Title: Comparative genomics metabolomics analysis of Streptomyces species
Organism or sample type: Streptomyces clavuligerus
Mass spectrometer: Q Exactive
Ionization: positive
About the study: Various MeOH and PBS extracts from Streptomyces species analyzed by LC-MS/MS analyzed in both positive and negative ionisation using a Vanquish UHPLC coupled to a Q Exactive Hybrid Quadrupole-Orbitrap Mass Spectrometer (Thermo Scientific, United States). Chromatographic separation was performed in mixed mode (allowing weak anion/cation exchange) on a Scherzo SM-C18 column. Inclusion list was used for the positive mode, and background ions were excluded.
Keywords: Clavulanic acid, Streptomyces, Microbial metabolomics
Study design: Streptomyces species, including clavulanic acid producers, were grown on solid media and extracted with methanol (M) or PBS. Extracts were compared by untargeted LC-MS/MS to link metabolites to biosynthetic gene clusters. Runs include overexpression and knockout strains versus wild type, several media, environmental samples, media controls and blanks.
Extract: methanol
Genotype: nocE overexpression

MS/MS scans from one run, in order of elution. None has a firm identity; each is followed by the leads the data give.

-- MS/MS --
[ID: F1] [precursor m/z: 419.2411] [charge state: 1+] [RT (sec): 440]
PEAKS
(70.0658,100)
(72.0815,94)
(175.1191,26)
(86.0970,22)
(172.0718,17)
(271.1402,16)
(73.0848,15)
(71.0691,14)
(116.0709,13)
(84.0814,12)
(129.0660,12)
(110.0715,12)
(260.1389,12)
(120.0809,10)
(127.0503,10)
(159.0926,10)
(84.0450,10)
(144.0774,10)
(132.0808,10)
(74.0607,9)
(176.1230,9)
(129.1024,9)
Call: Fragments with one fitting formula: 172.0718 C6H10N3O3+, 144.0774 C5H10N3O2+, 132.0808 C9H10N+, 129.1024 C6H13N2O+, 129.0660 C5H9N2O2+, 127.0503 C5H7N2O2+, 120.0809 C8H10N+, 116.0709 C5H10NO2+, 110.0715 C5H8N3+, 86.0970 C5H12N+, 84.0450 C4H6NO+. Commonly read as 86.0970 (leucine or isoleucine immonium), though other structures fit. No confident formula. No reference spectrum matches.

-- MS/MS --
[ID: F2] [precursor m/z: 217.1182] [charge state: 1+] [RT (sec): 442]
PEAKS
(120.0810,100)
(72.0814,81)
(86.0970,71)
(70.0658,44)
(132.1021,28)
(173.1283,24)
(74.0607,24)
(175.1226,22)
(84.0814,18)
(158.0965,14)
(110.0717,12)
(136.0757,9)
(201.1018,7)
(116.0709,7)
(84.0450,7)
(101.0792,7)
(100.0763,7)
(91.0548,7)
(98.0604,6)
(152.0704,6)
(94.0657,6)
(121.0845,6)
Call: Likely formula C9H16N2O4 ([M+H]+, ion C9H17N2O4+). Likely class: Carboxylic acids and derivatives.
Fragment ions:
- 173.1283 C8H17N2O2+ (loss of CO2)
- 152.0704 C8H10NO2+ (loss of CH7NO2)
- 136.0757 C8H10NO+ (loss of CH7NO3)
- 132.1021 C6H14NO2+ (loss of C3H3NO2)
- 120.0810 C8H10N+ (loss of CH7NO4)
- 116.0709 C5H10NO2+ (loss of C4H7NO2)
- 100.0763 C5H10NO+ (loss of C4H7NO3)
- 98.0604 C5H8NO+ (loss of C4H9NO3)
- 94.0657 C6H8N+ (loss of C3H9NO4)
- 91.0548 C7H7+ (loss of C2H10N2O4)
- 86.0970 C5H12N+ (loss of C4H5NO4)
- 84.0814 C5H10N+ (loss of C4H7NO4)
- 84.0450 C4H6NO+ (loss of C5H11NO3)
- 74.0607 C3H8NO+ (loss of C6H9NO3)
- 72.0814 C4H10N+ (loss of C5H7NO4)
- 70.0658 C4H8N+ (loss of C5H9NO4)

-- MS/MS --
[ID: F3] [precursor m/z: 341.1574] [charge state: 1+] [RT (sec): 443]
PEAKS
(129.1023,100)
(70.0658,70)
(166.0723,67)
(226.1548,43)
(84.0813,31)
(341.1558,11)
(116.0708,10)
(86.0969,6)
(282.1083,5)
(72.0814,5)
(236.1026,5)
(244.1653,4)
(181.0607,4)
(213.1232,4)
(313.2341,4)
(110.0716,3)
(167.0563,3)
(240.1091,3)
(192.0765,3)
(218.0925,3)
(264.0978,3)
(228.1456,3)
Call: Fragments with one fitting formula: 166.0723 C6H8N5O+, 129.1023 C6H13N2O+, 116.0708 C5H10NO2+, 86.0969 C5H12N+, 84.0813 C5H10N+. Commonly read as 84.0813 (lysine or pipecolate immonium), though other structures fit. No confident formula. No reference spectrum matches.
